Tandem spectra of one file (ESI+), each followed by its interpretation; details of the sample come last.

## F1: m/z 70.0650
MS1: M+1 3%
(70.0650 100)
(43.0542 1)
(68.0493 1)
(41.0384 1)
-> The ion is C4H8N+. Retention time: 5.2 min. Energy setting: 50.
Assigned peaks: m/z 41.0384 C3H5+ (loss of CH3N); m/z 43.0542 C3H7+ (loss of HCN); m/z 70.0650 C4H8N+ precursor

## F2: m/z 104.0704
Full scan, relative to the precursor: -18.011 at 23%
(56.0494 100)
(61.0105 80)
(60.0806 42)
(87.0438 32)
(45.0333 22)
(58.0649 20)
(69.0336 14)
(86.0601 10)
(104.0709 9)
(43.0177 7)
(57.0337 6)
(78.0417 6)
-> C4H10NO2+; most likely C4H9NO2 as [M+H]+. No structure assigned. Retention time: 5.2 min. Energy setting: 50.
Possible structures for C4H9NO2 [M+H]+ (probability): (3-aminooxetan-3-yl)methanol, NC1(CO)COC1 (11%); not listed (89%)
Assigned peaks: m/z 43.0177 C2H3O+ (loss of C2H7NO); m/z 45.0333 C2H5O+ (loss of C2H5NO); m/z 56.0494 C3H6N+ (loss of CH4O2); m/z 57.0337 C3H5O+ (loss of CH5NO); m/z 58.0649 C3H8N+ (loss of CH2O2); m/z 60.0806 C3H10N+ (loss of CO2); m/z 69.0336 C4H5O+ (loss of H2O + NH3); m/z 86.0601 C4H8NO+ (loss of H2O); m/z 87.0438 C4H7O2+ (loss of NH3); m/z 104.0709 C4H10NO2+ precursor

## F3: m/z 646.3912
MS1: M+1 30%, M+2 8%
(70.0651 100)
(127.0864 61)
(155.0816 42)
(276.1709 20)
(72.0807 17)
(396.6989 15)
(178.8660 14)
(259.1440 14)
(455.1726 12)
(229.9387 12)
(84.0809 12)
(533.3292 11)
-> C32H52N7O7+; most likely C32H51N7O7 as [M+H]+. No structure assigned. Retention time: 5.2 min. Energy setting: 50.
Assigned peaks: m/z 70.0651 C4H8N+; m/z 72.0807 C4H10N+; m/z 84.0809 C5H10N+; m/z 127.0864 C6H11N2O+; m/z 155.0816 C7H11N2O2+; m/z 259.1440 C15H19N2O2+; m/z 276.1709 C15H22N3O2+

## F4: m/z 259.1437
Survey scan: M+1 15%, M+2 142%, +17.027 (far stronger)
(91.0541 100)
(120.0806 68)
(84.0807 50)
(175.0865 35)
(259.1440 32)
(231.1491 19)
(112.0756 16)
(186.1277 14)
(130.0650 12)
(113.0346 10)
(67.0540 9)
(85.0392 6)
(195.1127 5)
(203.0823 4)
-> C15H19N2O2+; most likely C15H18N2O2 as [M+H]+. No structure assigned. Class: Carboxylic acids and derivatives. Retention time: 5.2 min. Energy setting: 50.
Assigned peaks: m/z 67.0540 C5H7+; m/z 84.0807 C5H10N+; m/z 85.0392 C3H5N2O+; m/z 91.0541 C7H7+; m/z 112.0756 C6H10NO+; m/z 113.0346 C4H5N2O2+; m/z 120.0806 C8H10N+; m/z 130.0650 C9H8N+; m/z 175.0865 C10H11N2O+ (loss of C5H8O); m/z 186.1277 C13H16N+ (loss of C2H3NO2); m/z 195.1127 C10H15N2O2+ (loss of C5H4); m/z 231.1491 C14H19N2O+ (loss of CO); m/z 259.1440 C15H19N2O2+ precursor

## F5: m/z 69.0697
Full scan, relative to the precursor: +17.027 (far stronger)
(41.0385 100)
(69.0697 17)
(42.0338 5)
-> The ion is C5H9+. A better scan would help confirm this. Retention time: 5.2 min. Energy setting: 50.
Assigned peaks: m/z 41.0385 C3H5+ (loss of C2H4); m/z 69.0697 C5H9+ precursor

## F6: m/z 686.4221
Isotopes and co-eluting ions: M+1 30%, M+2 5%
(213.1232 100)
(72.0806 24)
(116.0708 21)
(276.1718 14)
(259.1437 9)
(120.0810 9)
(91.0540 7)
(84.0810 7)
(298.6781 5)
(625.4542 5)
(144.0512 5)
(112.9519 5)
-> Tentative composition C35H56N7O7+. Retention time: 5.2 min. Energy setting: 50.
Assigned peaks: m/z 72.0806 C4H10N+; m/z 84.0810 C5H10N+; m/z 91.0540 C7H7+; m/z 116.0708 C5H10NO2+; m/z 120.0810 C8H10N+; m/z 213.1232 C10H17N2O3+; m/z 259.1437 C15H19N2O2+; m/z 276.1718 C17H24O3+•

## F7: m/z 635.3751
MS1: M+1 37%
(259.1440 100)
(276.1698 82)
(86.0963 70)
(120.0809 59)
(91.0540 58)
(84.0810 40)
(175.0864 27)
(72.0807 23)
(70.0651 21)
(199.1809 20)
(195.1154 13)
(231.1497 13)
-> Tentative composition C31H51N6O8+. Retention time: 5.2 min. Energy setting: 50.
Assigned peaks: m/z 70.0651 C4H8N+; m/z 72.0807 C4H10N+; m/z 84.0810 C5H10N+; m/z 86.0963 C5H12N+; m/z 91.0540 C7H7+; m/z 120.0809 C8H10N+; m/z 175.0864 C10H11N2O+; m/z 199.1809 C11H23N2O+; m/z 231.1497 C14H19N2O+; m/z 259.1440 C15H19N2O2+; m/z 276.1698 C15H22N3O2+

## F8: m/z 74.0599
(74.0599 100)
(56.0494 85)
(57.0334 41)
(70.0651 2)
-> C3H8NO+; most likely C3H7NO as [M+H]+. No structure assigned. Retention time: 5.2 min. Energy setting: 50.
Possible structures for C3H7NO [M+H]+ (probability): Aminoacetone, CC(=O)CN (32%); not listed (68%)
Assigned peaks: m/z 56.0494 C3H6N+ (loss of H2O); m/z 57.0334 C3H5O+ (loss of NH3); m/z 74.0599 C3H8NO+ precursor

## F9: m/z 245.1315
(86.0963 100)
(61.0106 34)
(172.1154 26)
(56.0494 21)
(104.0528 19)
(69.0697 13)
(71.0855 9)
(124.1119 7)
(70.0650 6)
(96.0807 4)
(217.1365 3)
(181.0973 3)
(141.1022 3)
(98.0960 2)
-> C11H21N2O2S+; most likely C11H20N2O2S as [M+H]+. No structure assigned. The spectrum may be mixed. Retention time: 5.2 min. Energy setting: 50.
Possible structures for C11H20N2O2S [M+H]+ (probability): 3-butan-2-yl-6-(2-methylsulfanylethyl)piperazine-2,5-dione, CCC(C)C1NC(=O)C(CCSC)NC1=O (in silico) (8%); cyclo(L-leucyl-methionyl), CSCCC1NC(=O)C(CC(C)C)NC1=O (5%); not listed (87%)
Assigned peaks: m/z 56.0494 C3H6N+; m/z 61.0106 C2H5S+; m/z 69.0697 C5H9+; m/z 70.0650 C4H8N+; m/z 71.0855 C5H11+; m/z 86.0963 C5H12N+; m/z 104.0528 C4H10NS+; m/z 124.1119 C8H14N+; m/z 172.1154 C9H18NS+ (loss of C2H3NO2)

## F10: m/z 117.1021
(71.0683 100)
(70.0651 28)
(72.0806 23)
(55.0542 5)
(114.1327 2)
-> The ion is C5H13N2O+. Some main peaks are unassigned, so the spectrum may be mixed. The spectrum may be mixed. Retention time: 5.2 min. Energy setting: 50.

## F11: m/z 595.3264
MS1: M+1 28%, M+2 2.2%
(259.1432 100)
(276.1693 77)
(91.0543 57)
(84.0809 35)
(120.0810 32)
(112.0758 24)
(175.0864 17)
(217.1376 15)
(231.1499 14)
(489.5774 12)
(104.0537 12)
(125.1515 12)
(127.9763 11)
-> Fragments with one fitting formula: 120.0810 C8H10N+, 112.0758 C6H10NO+, 91.0543 C7H7+, 84.0809 C5H10N+. No formula scored well. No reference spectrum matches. Retention time: 5.3 min. Energy setting: 50.

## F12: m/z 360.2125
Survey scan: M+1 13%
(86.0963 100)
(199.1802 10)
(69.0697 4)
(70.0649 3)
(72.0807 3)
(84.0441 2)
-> C16H30N3O6+; most likely C16H29N3O6 as [M+H]+. No structure assigned. Retention time: 5.3 min. Energy setting: 50.
Possible structures for C16H29N3O6 [M+H]+ (probability): Ile-Ile-Asp, CCC(C)C(N)C(=O)NC(C(=O)NC(CC(=O)O)C(=O)O)C(C)CC (11%); Ile-Leu-Asp, CCC(C)C(N)C(=O)NC(CC(C)C)C(=O)NC(CC(=O)O)C(=O)O (9%); Leu-Ile-Asp, CCC(C)C(NC(=O)C(N)CC(C)C)C(=O)NC(CC(=O)O)C(=O)O (8%); Leu-Leu-Asp, CC(C)CC(N)C(=O)NC(CC(C)C)C(=O)NC(CC(=O)O)C(=O)O (6%); not listed (66%)
Assigned peaks: m/z 69.0697 C5H9+; m/z 86.0963 C5H12N+; m/z 199.1802 C11H23N2O+

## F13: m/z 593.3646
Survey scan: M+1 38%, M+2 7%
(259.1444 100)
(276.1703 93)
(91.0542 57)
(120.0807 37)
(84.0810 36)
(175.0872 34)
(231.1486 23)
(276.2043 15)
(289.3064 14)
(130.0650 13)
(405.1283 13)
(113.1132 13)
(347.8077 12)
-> Fragments with one fitting formula: 130.0650 C9H8N+, 120.0807 C8H10N+, 91.0542 C7H7+, 84.0810 C5H10N+. No formula scored well. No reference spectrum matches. Retention time: 5.3 min. Energy setting: 50.

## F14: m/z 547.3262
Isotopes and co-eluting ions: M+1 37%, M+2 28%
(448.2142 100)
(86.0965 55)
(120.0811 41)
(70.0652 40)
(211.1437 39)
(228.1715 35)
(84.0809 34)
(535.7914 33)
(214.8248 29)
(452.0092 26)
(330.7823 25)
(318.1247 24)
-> Fragments with one fitting formula: 120.0811 C8H10N+, 86.0965 C5H12N+, 84.0809 C5H10N+, 70.0652 C4H8N+. No formula scored well. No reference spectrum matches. Retention time: 5.3 min. Energy setting: 50.

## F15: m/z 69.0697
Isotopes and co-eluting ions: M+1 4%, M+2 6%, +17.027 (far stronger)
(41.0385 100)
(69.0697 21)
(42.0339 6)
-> Tentative composition C5H9+. Retention time: 5.3 min. Energy setting: 50.
Possible structures for C5H10O [M+H-H2O]+ (probability): 2-methyl-3-buten-2-ol, C=CC(C)(C)O (11%); PRENOL, CC(C)=CCO (4%); not listed (85%)
Assigned peaks: m/z 41.0385 C3H5+ (loss of C2H4); m/z 69.0697 C5H9+ precursor

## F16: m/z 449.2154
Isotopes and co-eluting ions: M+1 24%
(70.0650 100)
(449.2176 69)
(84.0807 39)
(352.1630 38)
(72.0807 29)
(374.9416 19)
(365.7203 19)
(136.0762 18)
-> Likely CC(C)C(N)C(=O)NC(C(=O)N1CCCC1C(=O)N1CCCC1C(=O)O)C(C)C or a close isomer (C20H34N4O5, [M+K]+). This ion alone may not settle the call. Retention time: 5.3 min. Energy setting: 50.
Assigned peaks: m/z 70.0650 C4H8N+; m/z 72.0807 C4H10N+; m/z 84.0807 C5H10N+; m/z 136.0762 C8H10NO+; m/z 352.1630 C15H27KN3O4+ (loss of C5H7NO); m/z 449.2176 C20H34KN4O5+ precursor

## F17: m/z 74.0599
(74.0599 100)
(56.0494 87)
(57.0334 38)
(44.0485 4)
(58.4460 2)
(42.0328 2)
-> The ion is C3H8NO+. Possibly formed in the source. Retention time: 5.3 min. Energy setting: 50.
Assigned peaks: m/z 44.0485 C2H6N+ (loss of CH2O); m/z 56.0494 C3H6N+ (loss of H2O); m/z 57.0334 C3H5O+ (loss of NH3); m/z 74.0599 C3H8NO+ precursor

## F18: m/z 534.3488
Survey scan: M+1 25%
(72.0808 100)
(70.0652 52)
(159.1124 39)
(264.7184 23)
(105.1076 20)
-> Fragments with one fitting formula: 159.1124 C7H15N2O2+, 72.0808 C4H10N+, 70.0652 C4H8N+. No formula scored well. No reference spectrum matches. Retention time: 5.3 min. Energy setting: 50.

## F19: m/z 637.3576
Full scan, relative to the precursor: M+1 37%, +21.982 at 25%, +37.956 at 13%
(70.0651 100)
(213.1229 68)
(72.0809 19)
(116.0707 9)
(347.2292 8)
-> Fragments with one fitting formula: 116.0707 C5H10NO2+, 72.0809 C4H10N+, 70.0651 C4H8N+. No formula scored well. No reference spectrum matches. Retention time: 5.3 min. Energy setting: 50.

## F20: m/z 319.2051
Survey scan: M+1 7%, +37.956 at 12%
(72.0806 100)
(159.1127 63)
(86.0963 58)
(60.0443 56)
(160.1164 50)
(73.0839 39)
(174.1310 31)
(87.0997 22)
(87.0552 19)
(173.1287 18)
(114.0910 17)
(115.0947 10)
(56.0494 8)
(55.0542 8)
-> C14H28N3O5+; most likely C14H27N3O5 as [M+H]+. No structure assigned. What was isolated is the M+1 isotope of that ion. Retention time: 5.3 min. Energy setting: 50.

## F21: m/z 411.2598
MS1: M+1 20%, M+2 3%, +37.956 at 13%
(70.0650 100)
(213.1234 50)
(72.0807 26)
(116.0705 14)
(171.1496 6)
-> [M+H]+ of C20H34N4O5; a weak lead is CC(C)C(N)C(=O)NC(C(=O)N1CCCC1C(=O)N1CCCC1C(=O)O)C(C)C or something close to it. Class: Polypeptides. Retention time: 5.3 min. Energy setting: 50.
Possible structures for C20H34N4O5 [M+H]+ (probability): CC(C)C(N)C(=O)NC(C(=O)N1CCCC1C(=O)N1CCCC1C(=O)O)C(C)C (56%); not listed (44%)
Assigned peaks: m/z 70.0650 C4H8N+; m/z 72.0807 C4H10N+; m/z 116.0705 C5H10NO2+; m/z 171.1496 C9H19N2O+; m/z 213.1234 C10H17N2O3+

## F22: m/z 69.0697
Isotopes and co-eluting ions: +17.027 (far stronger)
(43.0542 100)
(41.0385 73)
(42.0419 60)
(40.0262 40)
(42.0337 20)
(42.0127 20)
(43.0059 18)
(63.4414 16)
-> Tentative composition C5H9+. Retention time: 5.3 min. Energy setting: 50.

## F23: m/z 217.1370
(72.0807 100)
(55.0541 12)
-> Tentative composition C10H21N2OS+. Possibly formed in the source. The spectrum may be mixed. Retention time: 5.3 min. Energy setting: 50.
Assigned peaks: m/z 55.0541 C4H7+; m/z 72.0807 C4H10N+

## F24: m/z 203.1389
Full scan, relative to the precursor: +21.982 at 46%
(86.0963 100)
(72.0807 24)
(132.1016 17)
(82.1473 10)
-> C9H19N2O3+; most likely C9H18N2O3 as [M+H]+. No structure assigned. Class: Carboxylic acids and derivatives. Retention time: 5.4 min. Energy setting: 50.
Possible structures for C9H18N2O3 [M+H]+ (probability): Leu-ala, CC(C)CC(N)C(=O)NC(C)C(=O)O (29%); Ala-Leu, CC(C)CC(NC(=O)C(C)N)C(=O)O (7%); Ala-Ile, CCC(C)C(NC(=O)C(C)N)C(=O)O (6%); not listed (58%)
Assigned peaks: m/z 72.0807 C4H10N+; m/z 86.0963 C5H12N+; m/z 132.1016 C6H14NO2+ (loss of C3H5NO)

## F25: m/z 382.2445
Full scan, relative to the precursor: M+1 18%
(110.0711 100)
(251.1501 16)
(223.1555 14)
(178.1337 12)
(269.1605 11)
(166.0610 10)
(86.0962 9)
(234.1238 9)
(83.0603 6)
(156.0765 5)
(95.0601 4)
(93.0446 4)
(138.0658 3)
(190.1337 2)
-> [M+H]+ of C18H31N5O4; a weak lead is CCC(C)C(N)C(=O)NC(Cc1cnc[nH]1)C(=O)NC(CC(C)C)C(=O)O or something close to it. Retention time: 5.4 min. Energy setting: 50.
Possible structures for C18H31N5O4 [M+H]+ (probability): CC(C)CC(N)C(=O)NC(Cc1cnc[nH]1)C(=O)NC(CC(C)C)C(=O)O (15%); CCC(C)C(NC(=O)C(Cc1cnc[nH]1)NC(=O)C(N)CC(C)C)C(=O)O (9%); CCC(C)C(N)C(=O)NC(Cc1cnc[nH]1)C(=O)NC(CC(C)C)C(=O)O (5%); CCC(C)C(N)C(=O)NC(Cc1cnc[nH]1)C(=O)NC(C(=O)O)C(C)CC (4%); not listed (67%)
Assigned peaks: m/z 83.0603 C4H7N2+; m/z 86.0962 C5H12N+; m/z 93.0446 C5H5N2+; m/z 95.0601 C5H7N2+; m/z 110.0711 C5H8N3+; m/z 156.0765 C6H10N3O2+; m/z 166.0610 C7H8N3O2+; m/z 178.1337 C10H16N3+; m/z 223.1555 C11H19N4O+; m/z 234.1238 C12H16N3O2+; m/z 251.1501 C12H19N4O2+; m/z 269.1605 C12H21N4O3+

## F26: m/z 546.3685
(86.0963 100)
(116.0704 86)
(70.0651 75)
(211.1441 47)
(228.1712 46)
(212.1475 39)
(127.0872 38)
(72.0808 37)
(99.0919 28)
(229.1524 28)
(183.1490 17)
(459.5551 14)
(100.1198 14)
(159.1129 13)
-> Fragments with one fitting formula: 159.1129 C7H15N2O2+, 116.0704 C5H10NO2+, 99.0919 C5H11N2+, 86.0963 C5H12N+, 72.0808 C4H10N+, 70.0651 C4H8N+. Candidate ion formulas, none certain: C34H48N3O3+ (score 0.47, explains 71%). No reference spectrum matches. The spectrum may be mixed. Retention time: 5.4 min. Energy setting: 50.

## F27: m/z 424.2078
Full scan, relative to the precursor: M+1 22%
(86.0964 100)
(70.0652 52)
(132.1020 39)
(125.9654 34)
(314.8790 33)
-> Tentative composition C20H30N3O7+. A better scan would help confirm this. Retention time: 5.4 min. Energy setting: 50.
Assigned peaks: m/z 70.0652 C4H8N+; m/z 86.0964 C5H12N+; m/z 132.1020 C6H14NO2+

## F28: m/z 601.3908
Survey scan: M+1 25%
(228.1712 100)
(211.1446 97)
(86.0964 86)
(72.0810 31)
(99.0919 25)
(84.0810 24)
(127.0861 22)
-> Fragments with one fitting formula: 127.0861 C6H11N2O+, 99.0919 C5H11N2+, 86.0964 C5H12N+, 84.0810 C5H10N+, 72.0810 C4H10N+. No formula scored well. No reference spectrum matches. Retention time: 5.4 min. Energy setting: 50.

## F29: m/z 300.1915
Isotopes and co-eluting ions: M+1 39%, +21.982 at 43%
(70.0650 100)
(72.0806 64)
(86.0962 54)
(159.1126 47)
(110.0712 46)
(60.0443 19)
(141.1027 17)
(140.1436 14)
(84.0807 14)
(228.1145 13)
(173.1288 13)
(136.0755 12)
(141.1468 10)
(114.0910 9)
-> Fragments with one fitting formula: 159.1126 C7H15N2O2+, 140.1436 C9H18N+, 136.0755 C8H10NO+, 114.0910 C6H12NO+, 110.0712 C5H8N3+, 86.0962 C5H12N+, 84.0807 C5H10N+, 72.0806 C4H10N+, 70.0650 C4H8N+, 60.0443 C2H6NO+. No formula scored well. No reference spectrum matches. Retention time: 5.4 min. Energy setting: 50.

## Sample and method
Organism or sample type: Escherichia coli
Mass spectrometer: Thermo Orbitrap Exploris 240
Material: culture supernatant
Strain: clinical isolate
Time: 4 h
Dose: 4x MIC
Project: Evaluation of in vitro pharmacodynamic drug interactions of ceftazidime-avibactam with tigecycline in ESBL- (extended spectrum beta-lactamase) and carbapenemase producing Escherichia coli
